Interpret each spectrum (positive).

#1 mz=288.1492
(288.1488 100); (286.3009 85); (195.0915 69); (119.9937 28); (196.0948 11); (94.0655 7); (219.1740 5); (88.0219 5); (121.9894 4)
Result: Peaks explained: 195.0915 C13H11N2+, 94.0655 C6H8N+. The ion is C19H18N3+. Retention time: 59.4 min.

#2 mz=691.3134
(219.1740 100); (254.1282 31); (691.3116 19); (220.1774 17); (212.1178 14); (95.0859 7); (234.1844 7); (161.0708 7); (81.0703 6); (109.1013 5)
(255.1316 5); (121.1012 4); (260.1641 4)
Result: Fragments with one fitting formula: 161.0708 C9H9N2O+, 109.1013 C8H13+, 95.0859 C7H11+, 81.0703 C6H9+. No formula scored well. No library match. Retention time: 59.4 min.

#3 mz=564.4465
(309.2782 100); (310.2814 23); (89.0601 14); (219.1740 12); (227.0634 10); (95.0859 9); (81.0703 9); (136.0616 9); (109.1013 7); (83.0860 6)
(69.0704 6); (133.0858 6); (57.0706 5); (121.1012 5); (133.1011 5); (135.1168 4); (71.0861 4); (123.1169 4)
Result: Main product ions: 309.2782 C20H37O2+, 219.1740 C15H23O+, 95.0859 C7H11+, 81.0703 C6H9+. [M+NH4]+ of C30H58O8; a weak lead is CCCCCCCCC=CCCCCCCCC(=O)OCCOCCOCCOCCOCCOCCO or something close to it. Class: Fatty Acyls. Retention time: 59.4 min.
Possible structures for C30H58O8 [M+NH4]+ (probability): CCCCCCCCC=CCCCCCCCC(=O)OCCOCCOCCOCCOCCOCCO 64%; none of these 36%

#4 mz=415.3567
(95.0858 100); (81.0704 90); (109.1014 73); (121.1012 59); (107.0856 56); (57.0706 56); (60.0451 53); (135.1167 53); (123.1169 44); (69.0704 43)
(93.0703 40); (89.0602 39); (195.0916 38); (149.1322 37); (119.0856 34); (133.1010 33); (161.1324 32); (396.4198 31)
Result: Assigned ions: 109.1014 C8H13+, 95.0858 C7H11+, 81.0704 C6H9+. Likely formula C28H46O2 ([M+H]+, ion C28H47O2+). Retention time: 59.4 min.

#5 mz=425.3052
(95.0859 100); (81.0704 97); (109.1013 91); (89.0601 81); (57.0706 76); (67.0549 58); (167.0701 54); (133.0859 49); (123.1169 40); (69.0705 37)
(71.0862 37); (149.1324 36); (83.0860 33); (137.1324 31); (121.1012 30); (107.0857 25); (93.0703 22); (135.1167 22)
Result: Peaks explained: 95.0859 C7H11+, 81.0704 C6H9+. Ion formula probably C28H41O3+. Retention time: 59.4 min.

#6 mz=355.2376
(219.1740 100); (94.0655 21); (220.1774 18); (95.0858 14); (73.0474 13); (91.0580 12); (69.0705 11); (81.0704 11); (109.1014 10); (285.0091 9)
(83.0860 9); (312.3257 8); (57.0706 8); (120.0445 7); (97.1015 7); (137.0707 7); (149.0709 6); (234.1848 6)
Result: Main product ions: 219.1740 C15H23O+, 95.0858 C7H11+, 94.0655 C6H8N+, 69.0705 C5H9+. Likely formula C22H30N2O2 ([M+H]+, ion C22H31N2O2+). Retention time: 59.4 min.

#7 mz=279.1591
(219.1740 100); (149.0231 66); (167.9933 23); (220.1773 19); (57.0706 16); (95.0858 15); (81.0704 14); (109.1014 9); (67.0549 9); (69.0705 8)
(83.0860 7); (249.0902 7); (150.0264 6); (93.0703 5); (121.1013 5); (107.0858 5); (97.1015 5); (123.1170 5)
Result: Main product ions: 149.0231 C8H5O3+, 57.0706 C4H9+. [M+H]+ of C16H22O4; a weak lead is Diisobutyl phthalate, CC(C)COC(=O)c1ccccc1C(=O)OCC(C)C or something close to it. Class: Benzene and substituted derivatives. Retention time: 59.4 min.
Possible structures for C16H22O4 [M+H]+ (probability): Dibutyl phthalate, CCCCOC(=O)c1ccccc1C(=O)OCCCC 30%; Diisobutyl phthalate, CC(C)COC(=O)c1ccccc1C(=O)OCC(C)C 9%; Di-tert-butyl phthalate, CC(C)(C)OC(=O)c1ccccc1C(=O)OC(C)(C)C 6%; none of these 55%

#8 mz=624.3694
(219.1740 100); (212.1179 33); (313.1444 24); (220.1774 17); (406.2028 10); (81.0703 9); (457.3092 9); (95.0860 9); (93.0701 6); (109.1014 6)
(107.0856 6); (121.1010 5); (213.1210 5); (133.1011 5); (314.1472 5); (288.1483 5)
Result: Fragments with one fitting formula: 109.1014 C8H13+, 107.0856 C8H11+, 95.0860 C7H11+, 93.0701 C7H9+, 81.0703 C6H9+. No formula scored well. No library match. Retention time: 59.4 min.

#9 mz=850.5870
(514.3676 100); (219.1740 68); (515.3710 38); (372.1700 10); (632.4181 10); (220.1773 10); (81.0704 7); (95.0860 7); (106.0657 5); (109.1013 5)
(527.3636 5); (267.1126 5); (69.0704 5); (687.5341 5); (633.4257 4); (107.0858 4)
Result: Fragments with one fitting formula: 109.1013 C8H13+, 106.0657 C7H8N+, 95.0860 C7H11+, 81.0704 C6H9+. No formula scored well. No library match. Retention time: 59.4 min.

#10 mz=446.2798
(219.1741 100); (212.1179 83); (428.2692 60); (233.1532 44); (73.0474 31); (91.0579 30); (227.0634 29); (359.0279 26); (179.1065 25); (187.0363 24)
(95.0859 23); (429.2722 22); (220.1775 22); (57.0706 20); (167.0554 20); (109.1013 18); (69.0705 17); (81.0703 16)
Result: Neutral losses: H2O to 428.2692. Fragments with one fitting formula: 109.1013 C8H13+, 95.0859 C7H11+, 81.0703 C6H9+, 69.0705 C5H9+. No formula scored well. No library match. Retention time: 59.4 min.

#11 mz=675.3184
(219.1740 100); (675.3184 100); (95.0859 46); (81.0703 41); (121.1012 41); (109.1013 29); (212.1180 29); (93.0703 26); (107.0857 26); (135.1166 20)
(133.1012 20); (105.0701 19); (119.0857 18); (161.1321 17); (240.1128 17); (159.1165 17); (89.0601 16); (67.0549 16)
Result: Fragments with one fitting formula: 121.1012 C9H13+, 109.1013 C8H13+, 95.0859 C7H11+, 93.0703 C7H9+, 81.0703 C6H9+. No formula scored well. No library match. Retention time: 59.5 min.

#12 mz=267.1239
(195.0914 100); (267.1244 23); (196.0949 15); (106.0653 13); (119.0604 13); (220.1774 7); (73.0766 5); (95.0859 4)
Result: Ranked ion formulas (unconfirmed): C15H15N4O+ (score 0.60, explains 72%). If right, neutral C15H14N4O, [M+H]+. Under C15H15N4O+: peaks explained: 195.0914 C13H11N2+, 119.0604 C7H7N2+, 106.0653 C7H8N+, 73.0766 C3H9N2+. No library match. Retention time: 59.5 min.

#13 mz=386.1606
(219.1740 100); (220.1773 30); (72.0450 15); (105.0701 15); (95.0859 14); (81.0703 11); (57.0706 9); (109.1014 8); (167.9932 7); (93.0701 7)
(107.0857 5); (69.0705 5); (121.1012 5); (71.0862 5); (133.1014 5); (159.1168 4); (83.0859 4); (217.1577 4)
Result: Fragments: 219.1740 C15H23O+, 105.0701 C8H9+, 95.0859 C7H11+, 72.0450 C3H6NO+. [M+H]+ of C22H27NOS2; a weak lead is CC(C)(C)c1cc(Cn2c(=S)sc3ccccc32)cc(C(C)(C)C)c1O or something close to it. Class: Benzothiazoles. Retention time: 59.5 min.
Possible structures for C22H27NOS2 [M+H]+ (probability): CC(C)(C)c1cc(Cn2c(=S)sc3ccccc32)cc(C(C)(C)C)c1O 21%; CC(C)(C)c1cc(CSc2nc3ccccc3s2)cc(C(C)(C)C)c1O 6%; CCC(C)c1cc(Cn2c(=S)sc3ccccc32)cc(C(C)CC)c1O 5%; none of these 68%

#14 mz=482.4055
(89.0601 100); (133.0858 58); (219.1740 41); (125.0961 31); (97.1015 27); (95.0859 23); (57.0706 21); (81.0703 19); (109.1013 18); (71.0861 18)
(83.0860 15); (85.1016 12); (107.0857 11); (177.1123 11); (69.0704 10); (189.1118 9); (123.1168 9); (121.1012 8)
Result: Likely formula C25H52O7 ([M+NH4]+, ion C25H56NO7+). Class: Organooxygen compounds. This scan alone may not settle the call. Retention time: 59.5 min.
Possible structures for C25H52O7 [M+NH4]+ (probability): CCCCCCCCCCCCCOCCOCCOCCOCCOCCOCCO 17%; CCCCCCCCCCCC(C)OCCOCCOCCOCCOCCOCCO (in silico) 10%; CC(C)CCCCCCCCCCOCCOCCOCCOCCOCCOCCO 3%; none of these 70%

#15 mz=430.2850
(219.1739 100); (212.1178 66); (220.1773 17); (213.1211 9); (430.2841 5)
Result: Fragment formulas: 219.1739 C15H23O+, 212.1178 C13H14N3+. Ion formula probably C28H36N3O+. Retention time: 59.5 min.
Possible structures for C28H35N3O [M+H]+ (probability): CC(C)(C)c1cc(CNC(=Nc2ccccc2)Nc2ccccc2)cc(C(C)(C)C)c1O (in silico) 13%; none of these 87%

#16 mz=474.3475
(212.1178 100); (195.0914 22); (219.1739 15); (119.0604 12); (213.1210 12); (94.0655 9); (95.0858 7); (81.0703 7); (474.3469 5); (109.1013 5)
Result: Fragments with one fitting formula: 119.0604 C7H7N2+, 95.0858 C7H11+, 94.0655 C6H8N+, 81.0703 C6H9+. Ranked ion formulas (unconfirmed): C31H44N3O+ (score 0.41, explains 75%). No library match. Retention time: 59.5 min.

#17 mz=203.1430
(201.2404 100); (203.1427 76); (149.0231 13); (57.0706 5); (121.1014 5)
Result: Assigned ions: 121.1014 C9H13+, 57.0706 C4H9+. Ion formula probably C14H19O+. Some main peaks are unassigned, so the spectrum may be mixed. Retention time: 59.5 min.

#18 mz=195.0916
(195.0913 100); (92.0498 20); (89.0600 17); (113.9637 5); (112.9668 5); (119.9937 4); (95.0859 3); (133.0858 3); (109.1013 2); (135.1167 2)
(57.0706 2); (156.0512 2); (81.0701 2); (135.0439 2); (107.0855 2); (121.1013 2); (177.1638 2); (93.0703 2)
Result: Ion formula probably C13H11N2+. Possibly formed in the source. Retention time: 59.5 min.

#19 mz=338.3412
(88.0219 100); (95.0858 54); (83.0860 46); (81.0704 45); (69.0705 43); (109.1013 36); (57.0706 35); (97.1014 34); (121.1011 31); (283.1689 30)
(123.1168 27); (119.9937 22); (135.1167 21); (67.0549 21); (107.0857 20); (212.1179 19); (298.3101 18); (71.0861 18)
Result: Peaks explained: 109.1013 C8H13+, 95.0858 C7H11+, 83.0860 C6H11+, 81.0704 C6H9+, 69.0705 C5H9+, 57.0706 C4H9+. The ion is C22H44NO+. Class: Fatty Acyls. Retention time: 59.6 min.

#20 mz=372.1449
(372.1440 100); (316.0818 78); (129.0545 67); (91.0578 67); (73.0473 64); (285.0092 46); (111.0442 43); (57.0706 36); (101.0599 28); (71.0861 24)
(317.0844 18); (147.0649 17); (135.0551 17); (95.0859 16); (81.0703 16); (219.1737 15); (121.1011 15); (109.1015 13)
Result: Neutral losses: C4H8 to 316.0818. Fragments with one fitting formula: 135.0551 C7H7N2O+, 129.0545 C6H9O3+, 111.0442 C6H7O2+, 101.0599 C5H9O2+, 71.0861 C5H11+. No formula scored well. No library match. Retention time: 59.6 min.

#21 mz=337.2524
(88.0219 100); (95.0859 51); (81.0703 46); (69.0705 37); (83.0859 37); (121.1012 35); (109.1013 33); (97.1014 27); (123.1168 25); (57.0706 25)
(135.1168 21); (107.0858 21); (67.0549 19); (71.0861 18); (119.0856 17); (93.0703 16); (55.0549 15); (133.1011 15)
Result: Assigned ions: 95.0859 C7H11+, 83.0859 C6H11+, 81.0703 C6H9+, 69.0705 C5H9+. Ion formula probably C24H33O+. Retention time: 59.6 min.

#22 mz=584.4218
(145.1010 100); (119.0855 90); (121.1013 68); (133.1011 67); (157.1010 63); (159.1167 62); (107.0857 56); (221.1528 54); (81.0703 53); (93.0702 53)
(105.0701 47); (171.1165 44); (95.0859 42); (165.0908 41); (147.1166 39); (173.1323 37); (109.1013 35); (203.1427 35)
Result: Fragments with one fitting formula: 157.1010 C12H13+, 145.1010 C11H13+, 133.1011 C10H13+, 121.1013 C9H13+, 119.0855 C9H11+. No formula scored well. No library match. Retention time: 59.6 min.

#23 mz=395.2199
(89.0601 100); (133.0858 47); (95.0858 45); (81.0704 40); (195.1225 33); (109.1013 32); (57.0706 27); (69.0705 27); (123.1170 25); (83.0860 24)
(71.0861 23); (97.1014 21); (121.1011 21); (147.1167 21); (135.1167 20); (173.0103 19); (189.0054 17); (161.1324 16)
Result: Fragments with one fitting formula: 133.0858 C6H13O3+, 109.1013 C8H13+, 95.0858 C7H11+, 89.0601 C4H9O2+, 81.0704 C6H9+. Ranked ion formulas (unconfirmed): C18H36O7P+ (score 0.25, explains 82%); C17H35N2O6S+ (score 0.08, explains 86%). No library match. Retention time: 59.6 min.

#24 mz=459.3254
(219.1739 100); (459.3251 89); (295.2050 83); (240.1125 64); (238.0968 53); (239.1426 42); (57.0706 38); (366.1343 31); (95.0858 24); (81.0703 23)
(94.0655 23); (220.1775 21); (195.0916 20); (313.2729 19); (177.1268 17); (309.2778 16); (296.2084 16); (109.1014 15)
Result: Fragments with one fitting formula: 109.1014 C8H13+, 95.0858 C7H11+, 94.0655 C6H8N+, 81.0703 C6H9+. No formula scored well. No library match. Retention time: 59.6 min.

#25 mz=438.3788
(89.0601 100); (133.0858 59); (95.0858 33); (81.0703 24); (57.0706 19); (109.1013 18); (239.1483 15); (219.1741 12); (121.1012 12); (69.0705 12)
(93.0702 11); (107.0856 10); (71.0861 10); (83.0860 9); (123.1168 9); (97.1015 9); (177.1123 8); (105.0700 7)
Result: Ion formula probably C23H52NO6+. This scan alone may not settle the call. Retention time: 59.6 min.
Possible structures for C23H48O6 [M+NH4]+ (probability): 2-[2-[2-[2-(2-tridecoxyethoxy)ethoxy]ethoxy]ethoxy]ethanol, CCCCCCCCCCCCCOCCOCCOCCOCCOCCO 13%; CCCCCCCC(CCCCC)OCCOCCOCCOCCOCCO 3%; none of these 84%

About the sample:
Organism or sample type: Nelumbo nucifera
Mass spectrometer: Q Exactive
Study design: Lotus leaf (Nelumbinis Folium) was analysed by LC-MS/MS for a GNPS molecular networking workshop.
Material: leaf
Method: Q Exactive
Study: Workshop molecular network
